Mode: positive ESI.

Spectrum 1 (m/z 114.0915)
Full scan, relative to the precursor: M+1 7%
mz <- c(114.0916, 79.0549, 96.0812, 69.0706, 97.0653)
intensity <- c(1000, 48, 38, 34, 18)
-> Ion C6H12NO+, likely [M+H]+ of C6H11NO; structure open. (p = 0.89). Eluted at 1.4 min. Collision energy 35.
Peaks: m/z 114.0916 C6H12NO+ (precursor) | m/z 97.0653 C6H9O+ loss of NH3 | m/z 96.0812 C6H10N+ loss of H2O | m/z 79.0549 C6H7+ loss of H2O + NH3 | m/z 69.0706 C5H9+ loss of CH3NO
Ranked candidates for C6H11NO [M+H]+: Caprolactam, OC1=NCCCCC1, p=0.36 | none of these, p=0.64

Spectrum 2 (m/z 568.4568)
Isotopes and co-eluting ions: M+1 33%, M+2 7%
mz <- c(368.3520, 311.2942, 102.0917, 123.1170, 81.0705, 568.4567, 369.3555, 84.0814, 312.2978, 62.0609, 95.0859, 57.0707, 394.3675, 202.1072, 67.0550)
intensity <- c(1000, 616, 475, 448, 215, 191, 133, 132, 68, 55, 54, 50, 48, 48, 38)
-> Ion C33H62NO6+, likely [M+H]+ of C33H61NO6; structure open. Eluted at 1.6 min. Collision energy 35.

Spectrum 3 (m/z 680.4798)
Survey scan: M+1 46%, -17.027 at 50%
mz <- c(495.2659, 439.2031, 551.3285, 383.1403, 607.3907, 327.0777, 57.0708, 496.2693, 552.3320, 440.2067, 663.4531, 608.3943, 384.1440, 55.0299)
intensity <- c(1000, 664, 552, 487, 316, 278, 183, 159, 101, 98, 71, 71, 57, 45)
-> Composition C42H67NO4P+; not identified further. Eluted at 1.7 min. Collision energy 35.

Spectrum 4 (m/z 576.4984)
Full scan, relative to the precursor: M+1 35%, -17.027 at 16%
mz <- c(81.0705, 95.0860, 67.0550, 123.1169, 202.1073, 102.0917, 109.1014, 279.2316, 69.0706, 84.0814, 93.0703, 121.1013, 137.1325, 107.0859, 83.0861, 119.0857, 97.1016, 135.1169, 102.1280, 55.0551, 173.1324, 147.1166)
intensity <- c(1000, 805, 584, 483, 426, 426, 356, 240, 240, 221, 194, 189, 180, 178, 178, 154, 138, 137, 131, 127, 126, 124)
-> Ion formula probably C36H66NO4+. (p = 0.81). Eluted at 1.8 min. Collision energy 35.
Peaks: m/z 202.1073 C9H16NO4+ | m/z 173.1324 C13H17+ | m/z 147.1166 C11H15+ | m/z 137.1325 C10H17+ | m/z 135.1169 C10H15+ | m/z 123.1169 C9H15+ | m/z 121.1013 C9H13+ | m/z 119.0857 C9H11+ | m/z 109.1014 C8H13+ | m/z 107.0859 C8H11+ | m/z 97.1016 C7H13+ | m/z 95.0860 C7H11+ | m/z 93.0703 C7H9+ | m/z 83.0861 C6H11+ | m/z 81.0705 C6H9+ | m/z 69.0706 C5H9+ | m/z 67.0550 C5H7+ | m/z 55.0551 C4H7+

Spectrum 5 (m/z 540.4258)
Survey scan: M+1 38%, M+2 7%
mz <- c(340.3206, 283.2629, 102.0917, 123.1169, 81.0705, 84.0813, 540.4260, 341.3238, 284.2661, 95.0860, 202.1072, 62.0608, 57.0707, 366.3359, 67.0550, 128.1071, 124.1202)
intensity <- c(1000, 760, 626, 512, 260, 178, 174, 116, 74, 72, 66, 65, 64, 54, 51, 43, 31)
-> Ion C31H58NO6+, likely [M+H]+ of C31H57NO6; structure open. Eluted at 1.8 min. Collision energy 35.

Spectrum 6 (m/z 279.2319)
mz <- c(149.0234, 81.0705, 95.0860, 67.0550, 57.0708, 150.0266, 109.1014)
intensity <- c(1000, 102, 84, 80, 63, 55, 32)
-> Composition C18H31O2+; not identified further. Much of the strong signal is not assigned to this ion. The spectrum may be mixed. Eluted at 1.8 min. Collision energy 35.

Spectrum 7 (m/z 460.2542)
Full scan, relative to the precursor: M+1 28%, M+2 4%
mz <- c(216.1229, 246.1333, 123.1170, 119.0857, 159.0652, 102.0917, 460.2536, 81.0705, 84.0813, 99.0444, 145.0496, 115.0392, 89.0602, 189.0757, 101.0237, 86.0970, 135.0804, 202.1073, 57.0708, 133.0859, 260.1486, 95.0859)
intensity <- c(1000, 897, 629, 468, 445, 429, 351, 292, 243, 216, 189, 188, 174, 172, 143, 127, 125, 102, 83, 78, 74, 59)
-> Ion C22H38NO9+, likely [M+H]+ of C22H37NO9; structure open. (p = 0.83). Eluted at 1.9 min. Collision energy 35.
Peaks: m/z 460.2536 C22H38NO9+ (precursor) | m/z 216.1229 C10H18NO4+ | m/z 202.1073 C9H16NO4+ | m/z 189.0757 C8H13O5+ | m/z 159.0652 C7H11O4+ | m/z 145.0496 C6H9O4+ | m/z 135.0804 C9H11O+ | m/z 133.0859 C6H13O3+ | m/z 123.1170 C9H15+ | m/z 119.0857 C9H11+ | m/z 115.0392 C5H7O3+ | m/z 102.0917 C5H12NO+ | m/z 101.0237 C4H5O3+ | m/z 99.0444 C5H7O2+ | m/z 95.0859 C7H11+ | m/z 89.0602 C4H9O2+ | m/z 86.0970 C5H12N+ | m/z 84.0813 C5H10N+ | m/z 81.0705 C6H9+ | m/z 57.0708 C4H9+
Ranked candidates for C22H37NO9 [M+H]+: COC(=O)CCC(=O)OC1CC(C)(C)N(CCOC(=O)CCC(=O)OCCO)C(C)(C)C1 (in silico), p=0.20 | none of these, p=0.80

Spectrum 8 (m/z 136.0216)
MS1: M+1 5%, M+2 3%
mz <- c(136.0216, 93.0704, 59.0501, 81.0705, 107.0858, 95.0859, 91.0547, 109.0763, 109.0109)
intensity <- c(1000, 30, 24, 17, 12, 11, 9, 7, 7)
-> Ion formula probably C7H6NS+. The call may need more than this one scan. Eluted at 1.9 min. Collision energy 35.

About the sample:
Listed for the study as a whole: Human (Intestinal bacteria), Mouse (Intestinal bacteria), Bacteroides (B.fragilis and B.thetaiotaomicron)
Mass spectrometer: Thermo Q-Exactive HF
Study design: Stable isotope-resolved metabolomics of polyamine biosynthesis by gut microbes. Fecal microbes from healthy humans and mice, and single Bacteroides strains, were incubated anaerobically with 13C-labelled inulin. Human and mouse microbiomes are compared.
Sample: treatment: 13C-labelled inulin tracer; time: 24 h; material: microbial cells; method: HILIC-HRMS; sample source: Human feces
Dataset: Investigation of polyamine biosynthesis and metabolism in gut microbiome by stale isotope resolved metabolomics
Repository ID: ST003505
